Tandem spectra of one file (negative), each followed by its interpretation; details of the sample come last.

{"spectrum": "F1", "precursor_mz": 158.0824, "z": "1-", "peaks": [[158.082, 1.00, "C7H12NO3- (precursor)"], [114.092, 0.19, "C6H12NO-"], [57.976, 0.08], [115.921, 0.08]]}
Annotation: Likely formula C7H13NO3 ([M-H]-, ion C7H12NO3-). Eluted at 5.2 min. Energy setting: 57.

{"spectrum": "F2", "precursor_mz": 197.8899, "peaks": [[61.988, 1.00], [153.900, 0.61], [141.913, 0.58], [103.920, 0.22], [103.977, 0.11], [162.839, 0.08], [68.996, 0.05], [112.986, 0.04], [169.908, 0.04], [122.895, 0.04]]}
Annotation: Reads as inorganic or metal-containing ion. Eluted at 5.2 min. Energy setting: 57.

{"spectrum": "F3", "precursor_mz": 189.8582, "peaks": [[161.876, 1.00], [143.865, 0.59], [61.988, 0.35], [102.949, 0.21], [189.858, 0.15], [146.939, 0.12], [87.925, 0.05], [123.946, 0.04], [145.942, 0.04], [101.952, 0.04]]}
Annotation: Reads as inorganic or metal-containing ion. Eluted at 5.2 min. Energy setting: 57.

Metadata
Study organism: Eggerthella lenta
Acquired on: Thermo Q Exactive HF hybrid Orbitrap
This injection: sample: HR_2243_TP3i_1; time point: TP3; time: 44; chromatography: HILIC; ACQUITY UPLC BEH Amide (150 x 2.1mm,1.7um); arg group: HR
Study: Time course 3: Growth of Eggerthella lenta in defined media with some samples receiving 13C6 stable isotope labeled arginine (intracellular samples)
